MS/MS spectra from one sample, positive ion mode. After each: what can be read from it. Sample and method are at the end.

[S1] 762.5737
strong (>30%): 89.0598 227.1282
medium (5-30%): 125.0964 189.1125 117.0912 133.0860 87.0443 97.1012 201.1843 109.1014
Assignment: By mass alone: 133.0860 C6H13O3+, 125.0964 C8H13O+, 117.0912 C6H13O2+, 109.1014 C8H13+, 97.1012 C7H13+, 89.0598 C4H9O2+, 87.0443 C4H7O2+. Often a marker: 133.0860 (polyethylene glycol unit), 89.0598 (polyethylene glycol unit); isomers are possible. Retention time: 5.8 min.

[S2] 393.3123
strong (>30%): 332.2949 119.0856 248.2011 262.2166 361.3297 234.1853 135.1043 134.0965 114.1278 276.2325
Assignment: By mass alone: 134.0965 C9H12N+, 119.0856 C9H11+, 114.1278 C7H16N+. Ranked ion formulas (unconfirmed): C23H41N2O3+ 0.46. Retention time: 5.8 min.

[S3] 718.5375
strong (>30%): 89.0598
medium (5-30%): 117.0910 [C6H13O2+] 133.0859 87.0442 [C4H7O2+] 201.1848 [C12H25O2+] 177.1122 125.0963 [C8H13O+] 157.1591 [C10H21O+] 113.1324 [C8H17+] 245.2113 [C14H29O3+]
Assignment: Ion formula probably C39H77NO8P+. Retention time: 5.8 min.

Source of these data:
Source given for the study: Homo sapiens
MS platform: Q Exactive
Extract: ethanol
Setting: house
Material: surface swab
Title: Homechem LCMS data
Keywords: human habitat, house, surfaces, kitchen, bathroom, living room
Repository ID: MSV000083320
